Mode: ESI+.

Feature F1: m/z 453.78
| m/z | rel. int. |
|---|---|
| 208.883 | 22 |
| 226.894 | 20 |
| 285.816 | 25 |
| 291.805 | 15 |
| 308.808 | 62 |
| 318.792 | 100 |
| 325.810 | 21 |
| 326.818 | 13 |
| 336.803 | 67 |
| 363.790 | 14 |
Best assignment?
Likely inorganic or metal-containing ion. RT = 10.0 min

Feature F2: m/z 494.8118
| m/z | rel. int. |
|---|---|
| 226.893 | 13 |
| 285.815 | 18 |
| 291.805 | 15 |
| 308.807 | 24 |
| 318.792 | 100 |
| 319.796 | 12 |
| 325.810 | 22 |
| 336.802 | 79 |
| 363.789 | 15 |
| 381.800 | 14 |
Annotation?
Likely inorganic or metal-containing ion. RT = 10.0 min

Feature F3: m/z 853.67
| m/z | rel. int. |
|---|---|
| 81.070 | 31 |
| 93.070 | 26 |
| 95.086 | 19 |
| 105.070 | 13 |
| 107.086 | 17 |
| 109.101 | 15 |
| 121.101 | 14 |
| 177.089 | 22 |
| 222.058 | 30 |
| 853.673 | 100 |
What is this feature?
By mass alone: 109.101 C8H13+, 107.086 C8H11+, 105.070 C8H9+, 95.086 C7H11+, 93.070 C7H9+, 81.070 C6H9+. RT = 10.0 min

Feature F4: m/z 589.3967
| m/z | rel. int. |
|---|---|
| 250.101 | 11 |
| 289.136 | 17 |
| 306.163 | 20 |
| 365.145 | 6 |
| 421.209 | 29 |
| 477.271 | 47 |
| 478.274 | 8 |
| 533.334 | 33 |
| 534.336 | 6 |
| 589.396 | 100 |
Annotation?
Unassigned. RT = 10.0 min

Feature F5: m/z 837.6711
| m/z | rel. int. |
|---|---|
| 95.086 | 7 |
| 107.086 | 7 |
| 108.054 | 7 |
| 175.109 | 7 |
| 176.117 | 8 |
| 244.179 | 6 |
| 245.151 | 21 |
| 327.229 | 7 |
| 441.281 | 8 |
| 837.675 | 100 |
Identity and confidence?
By mass alone: 107.086 C8H11+, 95.086 C7H11+. RT = 10.0 min

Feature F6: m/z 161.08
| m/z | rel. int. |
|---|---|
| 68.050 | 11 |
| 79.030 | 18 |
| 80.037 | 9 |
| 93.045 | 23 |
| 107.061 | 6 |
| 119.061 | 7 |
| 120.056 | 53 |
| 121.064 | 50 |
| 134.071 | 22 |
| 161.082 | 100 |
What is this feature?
By mass alone: 107.061 C6H7N2+, 93.045 C5H5N2+, 79.030 C4H3N2+, 68.050 C4H6N+. RT = 10.1 min

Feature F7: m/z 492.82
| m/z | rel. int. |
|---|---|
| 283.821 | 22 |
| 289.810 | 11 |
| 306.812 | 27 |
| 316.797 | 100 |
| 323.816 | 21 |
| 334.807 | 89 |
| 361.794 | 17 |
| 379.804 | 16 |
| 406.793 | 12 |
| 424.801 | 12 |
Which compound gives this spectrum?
Likely inorganic or metal-containing ion. RT = 10.1 min

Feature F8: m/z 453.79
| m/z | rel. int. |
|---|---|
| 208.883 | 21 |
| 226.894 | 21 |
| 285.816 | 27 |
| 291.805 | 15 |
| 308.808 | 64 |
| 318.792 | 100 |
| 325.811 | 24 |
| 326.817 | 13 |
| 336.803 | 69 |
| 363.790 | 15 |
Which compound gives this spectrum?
Likely inorganic or metal-containing ion. RT = 10.0 min

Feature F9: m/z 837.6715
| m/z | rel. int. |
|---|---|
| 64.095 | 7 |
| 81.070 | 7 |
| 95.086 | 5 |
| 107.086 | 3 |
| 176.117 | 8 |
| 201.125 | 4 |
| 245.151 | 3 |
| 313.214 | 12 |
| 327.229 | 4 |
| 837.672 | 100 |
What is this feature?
By mass alone: 107.086 C8H11+, 95.086 C7H11+, 81.070 C6H9+. RT = 10.0 min

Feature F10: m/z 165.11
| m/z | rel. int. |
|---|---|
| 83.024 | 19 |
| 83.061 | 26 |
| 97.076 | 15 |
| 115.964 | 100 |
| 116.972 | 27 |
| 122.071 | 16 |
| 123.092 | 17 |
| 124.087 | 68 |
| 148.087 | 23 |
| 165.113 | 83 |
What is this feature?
By mass alone: 97.076 C5H9N2+, 83.061 C4H7N2+. RT = 10.0 min

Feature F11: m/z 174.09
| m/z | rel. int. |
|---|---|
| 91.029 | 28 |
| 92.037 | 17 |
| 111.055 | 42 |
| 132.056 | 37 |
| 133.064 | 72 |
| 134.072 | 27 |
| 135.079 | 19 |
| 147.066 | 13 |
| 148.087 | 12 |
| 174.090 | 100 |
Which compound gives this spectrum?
By mass alone: 134.072 C7H8N3+, 132.056 C7H6N3+. RT = 10.0 min

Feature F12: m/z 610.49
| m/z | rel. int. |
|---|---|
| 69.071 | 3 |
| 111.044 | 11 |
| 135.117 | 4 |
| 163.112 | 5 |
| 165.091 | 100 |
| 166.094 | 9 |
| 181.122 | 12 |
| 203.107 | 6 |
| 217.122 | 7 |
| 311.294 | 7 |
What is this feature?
By mass alone: 111.044 C6H7O2+. RT = 10.1 min

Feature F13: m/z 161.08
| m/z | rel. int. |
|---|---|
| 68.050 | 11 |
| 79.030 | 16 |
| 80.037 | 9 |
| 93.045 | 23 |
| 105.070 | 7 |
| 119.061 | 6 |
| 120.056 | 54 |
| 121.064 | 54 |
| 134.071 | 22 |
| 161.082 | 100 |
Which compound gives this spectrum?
By mass alone: 93.045 C5H5N2+, 79.030 C4H3N2+, 68.050 C4H6N+. RT = 10.0 min

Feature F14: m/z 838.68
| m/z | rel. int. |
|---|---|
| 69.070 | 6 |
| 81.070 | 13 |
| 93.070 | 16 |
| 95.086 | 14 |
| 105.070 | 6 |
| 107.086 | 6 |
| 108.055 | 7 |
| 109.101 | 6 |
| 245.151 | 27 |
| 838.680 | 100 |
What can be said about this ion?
By mass alone: 109.101 C8H13+, 107.086 C8H11+, 105.070 C8H9+, 95.086 C7H11+, 93.070 C7H9+, 81.070 C6H9+, 69.070 C5H9+. RT = 10.1 min

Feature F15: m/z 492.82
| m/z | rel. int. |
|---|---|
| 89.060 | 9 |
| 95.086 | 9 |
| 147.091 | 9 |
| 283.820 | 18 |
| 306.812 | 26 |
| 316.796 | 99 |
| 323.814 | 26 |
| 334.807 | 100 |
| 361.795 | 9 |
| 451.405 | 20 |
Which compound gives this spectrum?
Likely inorganic or metal-containing ion. RT = 10.0 min

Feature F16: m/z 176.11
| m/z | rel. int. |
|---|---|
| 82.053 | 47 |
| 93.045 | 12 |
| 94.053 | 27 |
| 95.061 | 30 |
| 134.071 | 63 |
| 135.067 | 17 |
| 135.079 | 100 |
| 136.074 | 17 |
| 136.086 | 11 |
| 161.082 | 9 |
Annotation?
Unknown. RT = 10.1 min

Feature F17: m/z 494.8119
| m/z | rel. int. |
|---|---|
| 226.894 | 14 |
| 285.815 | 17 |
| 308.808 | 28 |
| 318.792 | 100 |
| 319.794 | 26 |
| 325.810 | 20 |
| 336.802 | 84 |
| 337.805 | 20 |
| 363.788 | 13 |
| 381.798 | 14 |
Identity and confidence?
Likely inorganic or metal-containing ion. RT = 10.0 min

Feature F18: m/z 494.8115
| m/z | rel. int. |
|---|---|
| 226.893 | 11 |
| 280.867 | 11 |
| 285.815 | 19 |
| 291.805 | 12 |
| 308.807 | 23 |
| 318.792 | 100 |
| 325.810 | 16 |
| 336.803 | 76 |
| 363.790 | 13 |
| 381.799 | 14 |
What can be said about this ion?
Likely inorganic or metal-containing ion. RT = 10.0 min

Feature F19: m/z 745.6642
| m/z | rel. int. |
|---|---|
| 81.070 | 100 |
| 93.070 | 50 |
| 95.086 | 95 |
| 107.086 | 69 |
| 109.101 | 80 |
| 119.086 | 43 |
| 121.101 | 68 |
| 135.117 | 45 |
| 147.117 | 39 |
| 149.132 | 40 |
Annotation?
By mass alone: 149.132 C11H17+, 119.086 C9H11+, 109.101 C8H13+, 107.086 C8H11+, 95.086 C7H11+, 93.070 C7H9+, 81.070 C6H9+. RT = 10.1 min

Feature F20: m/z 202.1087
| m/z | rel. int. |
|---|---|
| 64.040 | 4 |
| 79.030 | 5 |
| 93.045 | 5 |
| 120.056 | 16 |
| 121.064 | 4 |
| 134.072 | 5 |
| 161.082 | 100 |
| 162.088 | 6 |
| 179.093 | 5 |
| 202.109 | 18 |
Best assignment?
By mass alone: 161.082 C8H9N4+, 134.072 C7H8N3+, 120.056 C6H6N3+, 93.045 C5H5N2+. RT = 10.0 min

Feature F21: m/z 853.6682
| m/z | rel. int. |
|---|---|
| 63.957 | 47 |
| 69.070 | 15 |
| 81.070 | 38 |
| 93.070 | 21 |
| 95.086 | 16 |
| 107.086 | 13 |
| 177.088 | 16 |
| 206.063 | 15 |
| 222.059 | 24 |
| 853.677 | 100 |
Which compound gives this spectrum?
By mass alone: 107.086 C8H11+, 95.086 C7H11+, 93.070 C7H9+, 81.070 C6H9+, 69.070 C5H9+. RT = 10.1 min

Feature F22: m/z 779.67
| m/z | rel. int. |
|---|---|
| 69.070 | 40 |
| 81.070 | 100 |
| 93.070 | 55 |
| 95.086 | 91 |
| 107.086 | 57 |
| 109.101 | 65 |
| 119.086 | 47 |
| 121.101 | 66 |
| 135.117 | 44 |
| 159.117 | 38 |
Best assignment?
By mass alone: 159.117 C12H15+, 119.086 C9H11+, 109.101 C8H13+, 107.086 C8H11+, 95.086 C7H11+, 93.070 C7H9+, 81.070 C6H9+, 69.070 C5H9+. RT = 10.1 min

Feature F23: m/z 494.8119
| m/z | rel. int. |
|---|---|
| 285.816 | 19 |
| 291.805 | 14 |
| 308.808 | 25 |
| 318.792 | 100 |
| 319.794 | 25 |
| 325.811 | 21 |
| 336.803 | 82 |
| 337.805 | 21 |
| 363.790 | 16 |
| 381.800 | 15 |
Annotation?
Likely inorganic or metal-containing ion. RT = 10.1 min

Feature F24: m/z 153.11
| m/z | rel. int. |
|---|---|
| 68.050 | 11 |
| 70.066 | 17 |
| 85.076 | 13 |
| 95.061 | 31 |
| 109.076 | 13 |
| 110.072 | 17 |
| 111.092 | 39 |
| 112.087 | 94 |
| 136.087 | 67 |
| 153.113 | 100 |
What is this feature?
By mass alone: 85.076 C4H9N2+, 70.066 C4H8N+. RT = 10.0 min

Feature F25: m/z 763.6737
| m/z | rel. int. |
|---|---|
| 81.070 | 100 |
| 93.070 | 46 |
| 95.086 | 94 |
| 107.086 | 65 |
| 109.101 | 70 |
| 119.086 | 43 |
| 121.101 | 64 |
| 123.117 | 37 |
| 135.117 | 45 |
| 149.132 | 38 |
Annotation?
By mass alone: 149.132 C11H17+, 123.117 C9H15+, 119.086 C9H11+, 109.101 C8H13+, 107.086 C8H11+, 95.086 C7H11+, 93.070 C7H9+, 81.070 C6H9+. RT = 10.1 min

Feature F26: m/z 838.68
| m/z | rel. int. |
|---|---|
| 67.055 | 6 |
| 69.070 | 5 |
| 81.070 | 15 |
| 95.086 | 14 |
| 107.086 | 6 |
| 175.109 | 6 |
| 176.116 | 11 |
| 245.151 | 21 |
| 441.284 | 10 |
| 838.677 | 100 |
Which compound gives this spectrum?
By mass alone: 107.086 C8H11+, 95.086 C7H11+, 81.070 C6H9+, 69.070 C5H9+, 67.055 C5H7+. RT = 10.0 min

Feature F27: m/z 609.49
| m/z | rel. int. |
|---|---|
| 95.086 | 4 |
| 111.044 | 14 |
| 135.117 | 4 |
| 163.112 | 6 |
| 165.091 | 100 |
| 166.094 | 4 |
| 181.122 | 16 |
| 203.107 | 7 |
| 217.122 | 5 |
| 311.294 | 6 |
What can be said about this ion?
By mass alone: 111.044 C6H7O2+. RT = 10.1 min

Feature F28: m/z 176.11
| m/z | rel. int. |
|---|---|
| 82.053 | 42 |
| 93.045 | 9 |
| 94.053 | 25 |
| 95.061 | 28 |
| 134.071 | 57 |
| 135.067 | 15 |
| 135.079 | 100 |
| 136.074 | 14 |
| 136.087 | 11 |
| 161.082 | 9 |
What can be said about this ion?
Unassigned. RT = 10.0 min

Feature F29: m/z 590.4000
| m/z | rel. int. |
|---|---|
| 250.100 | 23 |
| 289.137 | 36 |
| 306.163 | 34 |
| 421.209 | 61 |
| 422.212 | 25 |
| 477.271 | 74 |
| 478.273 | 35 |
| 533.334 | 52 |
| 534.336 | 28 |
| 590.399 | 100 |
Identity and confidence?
[M+H]+ of C33H56N4OS2; best candidate, uncertain: CCCCCCCCSc1nc(Nc2cc(C(C)(C)C)c(O)c(C(C)(C)C)c2)nc(SCCCCCCCC)n1. The selected precursor is its M+1 isotope peak. RT = 10.0 min

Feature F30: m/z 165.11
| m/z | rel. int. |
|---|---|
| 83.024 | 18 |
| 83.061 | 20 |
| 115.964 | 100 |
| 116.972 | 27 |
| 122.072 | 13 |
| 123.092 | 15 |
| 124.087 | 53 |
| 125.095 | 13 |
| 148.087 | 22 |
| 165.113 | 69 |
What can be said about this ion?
By mass alone: 83.061 C4H7N2+. RT = 10.1 min

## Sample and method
Source: Euphorbiaceae
MS platform: Q-Exactive Plus
Study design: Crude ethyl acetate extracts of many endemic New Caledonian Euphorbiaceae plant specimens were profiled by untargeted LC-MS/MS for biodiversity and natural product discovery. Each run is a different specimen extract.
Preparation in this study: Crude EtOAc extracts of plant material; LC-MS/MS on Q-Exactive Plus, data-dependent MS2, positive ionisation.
Material: plant crude extract
Setting: New Caledonia
Method: Q-Exactive Plus, ddMS2, positive mode
Extract: ethyl acetate
Dataset: New Caledonian Euphorbiaceae part2
Repository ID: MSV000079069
